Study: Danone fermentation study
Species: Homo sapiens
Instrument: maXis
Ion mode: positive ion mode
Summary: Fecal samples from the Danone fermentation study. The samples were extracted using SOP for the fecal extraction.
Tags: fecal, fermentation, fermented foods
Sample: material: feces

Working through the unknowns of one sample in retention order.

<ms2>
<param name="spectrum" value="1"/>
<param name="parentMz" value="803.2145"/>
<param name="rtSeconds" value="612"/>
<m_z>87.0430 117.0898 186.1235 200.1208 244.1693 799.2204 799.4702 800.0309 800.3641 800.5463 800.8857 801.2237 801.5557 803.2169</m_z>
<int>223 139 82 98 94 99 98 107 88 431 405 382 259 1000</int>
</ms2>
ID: Low-mass fragments fit 87.0430 C4H7O2+. No confident formula. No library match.

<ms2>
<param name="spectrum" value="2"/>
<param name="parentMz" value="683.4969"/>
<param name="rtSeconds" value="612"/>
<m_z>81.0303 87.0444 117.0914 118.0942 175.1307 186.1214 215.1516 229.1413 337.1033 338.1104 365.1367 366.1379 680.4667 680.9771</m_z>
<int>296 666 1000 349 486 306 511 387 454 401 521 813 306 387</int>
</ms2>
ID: Low-mass fragments fit 117.0914 C6H13O2+, 87.0444 C4H7O2+. No confident formula. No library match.

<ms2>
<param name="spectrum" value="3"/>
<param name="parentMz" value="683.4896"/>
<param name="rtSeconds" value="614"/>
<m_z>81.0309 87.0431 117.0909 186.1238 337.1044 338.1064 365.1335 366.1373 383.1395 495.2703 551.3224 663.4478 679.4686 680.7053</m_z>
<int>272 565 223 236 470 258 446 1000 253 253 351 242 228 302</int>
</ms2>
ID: Low-mass fragments fit 117.0909 C6H13O2+, 87.0431 C4H7O2+. No confident formula. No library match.

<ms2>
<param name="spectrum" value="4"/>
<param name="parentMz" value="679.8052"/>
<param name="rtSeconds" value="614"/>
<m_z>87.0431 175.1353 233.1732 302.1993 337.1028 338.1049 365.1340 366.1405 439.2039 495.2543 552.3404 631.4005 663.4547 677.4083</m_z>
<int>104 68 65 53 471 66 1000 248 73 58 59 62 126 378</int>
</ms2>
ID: Low-mass fragments fit 87.0431 C4H7O2+. No confident formula. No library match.

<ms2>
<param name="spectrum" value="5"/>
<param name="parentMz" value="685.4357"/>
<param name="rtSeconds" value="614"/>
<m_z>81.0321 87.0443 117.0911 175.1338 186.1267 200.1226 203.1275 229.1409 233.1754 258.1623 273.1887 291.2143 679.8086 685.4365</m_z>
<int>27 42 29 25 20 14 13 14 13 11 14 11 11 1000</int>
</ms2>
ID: Best ion formula, uncertain: C42H63NaO4P+. This ion alone may not settle the call.

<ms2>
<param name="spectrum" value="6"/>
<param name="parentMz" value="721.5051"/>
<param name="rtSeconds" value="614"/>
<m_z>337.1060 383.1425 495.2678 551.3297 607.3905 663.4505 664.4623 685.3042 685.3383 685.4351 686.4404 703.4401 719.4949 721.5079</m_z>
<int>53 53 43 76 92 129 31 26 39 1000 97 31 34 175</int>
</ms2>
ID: Best ion formula, uncertain: C44H70N2O4P+. This ion alone may not settle the call. Much of the strong signal is not assigned to this ion.

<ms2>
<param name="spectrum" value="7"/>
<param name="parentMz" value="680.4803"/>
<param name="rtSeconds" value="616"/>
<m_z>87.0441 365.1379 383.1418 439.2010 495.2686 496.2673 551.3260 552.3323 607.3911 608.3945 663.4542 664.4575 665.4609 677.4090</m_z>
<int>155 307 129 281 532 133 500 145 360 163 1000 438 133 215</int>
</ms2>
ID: Likely Tris(2,4-di-tert-butylphenyl)phosphate, CC(C)(C)c1ccc(OP(=O)(Oc2ccc(C(C)(C)C)cc2C(C)(C)C)Oc2ccc(C(C)(C)C)cc2C(C)(C)C)c(C(C)(C)C)c1 (C42H63O4P, [M+NH4]+). Class: Organic phosphoric acids and derivatives. Estimated probability 0.77.
Assigned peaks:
  383.1418 C22H24O4P+
  439.2010 C26H32O4P+
  551.3260 C34H48O4P+
  607.3911 C38H56O4P+ (C4H11N lost)
  663.4542 C42H64O4P+ (NH3 lost)
Possible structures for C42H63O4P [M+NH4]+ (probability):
  77% Tris(2,4-di-tert-butylphenyl)phosphate, CC(C)(C)c1ccc(OP(=O)(Oc2ccc(C(C)(C)C)cc2C(C)(C)C)Oc2ccc(C(C)(C)C)cc2C(C)(C)C)c(C(C)(C)C)c1
  23% other

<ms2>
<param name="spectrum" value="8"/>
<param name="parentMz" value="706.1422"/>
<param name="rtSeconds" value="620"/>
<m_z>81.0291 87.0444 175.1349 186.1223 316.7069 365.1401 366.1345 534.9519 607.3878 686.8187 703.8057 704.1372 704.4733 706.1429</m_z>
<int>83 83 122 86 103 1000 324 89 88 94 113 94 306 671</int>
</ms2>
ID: Low-mass fragments fit 87.0444 C4H7O2+. No confident formula. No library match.

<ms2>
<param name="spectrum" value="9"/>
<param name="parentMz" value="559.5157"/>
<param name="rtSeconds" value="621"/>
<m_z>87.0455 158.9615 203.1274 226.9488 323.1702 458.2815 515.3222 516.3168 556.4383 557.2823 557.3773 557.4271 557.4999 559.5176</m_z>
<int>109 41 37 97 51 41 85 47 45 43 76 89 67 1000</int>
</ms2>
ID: Best ion formula, uncertain: C34H68N2NaO2+. This ion alone may not settle the call.

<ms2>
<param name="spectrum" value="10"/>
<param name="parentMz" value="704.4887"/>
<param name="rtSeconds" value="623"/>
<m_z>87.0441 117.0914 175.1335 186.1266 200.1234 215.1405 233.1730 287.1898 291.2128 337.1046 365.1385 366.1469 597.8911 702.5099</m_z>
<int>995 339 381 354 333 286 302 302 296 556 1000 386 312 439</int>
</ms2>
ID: Low-mass fragments fit 117.0914 C6H13O2+, 87.0441 C4H7O2+. No confident formula. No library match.

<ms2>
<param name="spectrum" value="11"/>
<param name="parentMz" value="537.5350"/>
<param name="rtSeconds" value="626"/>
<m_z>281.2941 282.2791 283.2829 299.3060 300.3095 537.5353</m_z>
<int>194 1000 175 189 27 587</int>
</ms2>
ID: [M+H]+ of C34H68N2O2; a weak lead is N-[2-(hexadecanoylamino)ethyl]hexadecanamide, CCCCCCCCCCCCCCCC(=O)NCCNC(=O)CCCCCCCCCCCCCCC or something close to it. Class: Fatty Acyls. Estimated probability 0.68.
Assigned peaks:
  281.2941 C18H37N2+
  282.2791 C18H36NO+
  299.3060 C18H39N2O+
  537.5353 C34H69N2O2+ (precursor)
Possible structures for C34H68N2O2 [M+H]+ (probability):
  68% N-[2-(hexadecanoylamino)ethyl]hexadecanamide, CCCCCCCCCCCCCCCC(=O)NCCNC(=O)CCCCCCCCCCCCCCC
  32% other

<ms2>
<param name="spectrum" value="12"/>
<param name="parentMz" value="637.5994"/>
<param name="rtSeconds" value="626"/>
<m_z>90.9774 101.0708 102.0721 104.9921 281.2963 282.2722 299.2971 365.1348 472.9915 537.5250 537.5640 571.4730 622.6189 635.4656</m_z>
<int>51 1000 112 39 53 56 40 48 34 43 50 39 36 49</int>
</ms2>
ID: Likely inorganic or metal-containing ion. This scan alone may not settle the call. Estimated probability 0.78.

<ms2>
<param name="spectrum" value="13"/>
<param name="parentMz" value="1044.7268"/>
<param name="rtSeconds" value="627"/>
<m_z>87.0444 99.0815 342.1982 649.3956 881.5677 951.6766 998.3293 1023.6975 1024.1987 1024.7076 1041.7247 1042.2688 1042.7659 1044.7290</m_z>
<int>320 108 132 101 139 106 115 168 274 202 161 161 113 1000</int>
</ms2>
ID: Low-mass fragments fit 87.0444 C4H7O2+. No confident formula. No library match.

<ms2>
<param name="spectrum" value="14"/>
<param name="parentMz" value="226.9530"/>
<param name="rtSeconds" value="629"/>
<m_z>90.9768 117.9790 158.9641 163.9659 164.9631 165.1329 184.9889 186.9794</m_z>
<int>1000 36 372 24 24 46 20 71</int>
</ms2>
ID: Likely inorganic or metal-containing ion. Estimated probability 0.80.

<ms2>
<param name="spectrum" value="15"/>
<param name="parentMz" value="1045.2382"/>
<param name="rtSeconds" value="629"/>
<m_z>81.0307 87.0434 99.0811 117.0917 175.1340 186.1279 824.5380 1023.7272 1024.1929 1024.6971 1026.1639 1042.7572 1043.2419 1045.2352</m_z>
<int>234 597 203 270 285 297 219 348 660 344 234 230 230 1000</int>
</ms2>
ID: Low-mass fragments fit 117.0917 C6H13O2+, 99.0811 C6H11O+, 87.0434 C4H7O2+. No confident formula. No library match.
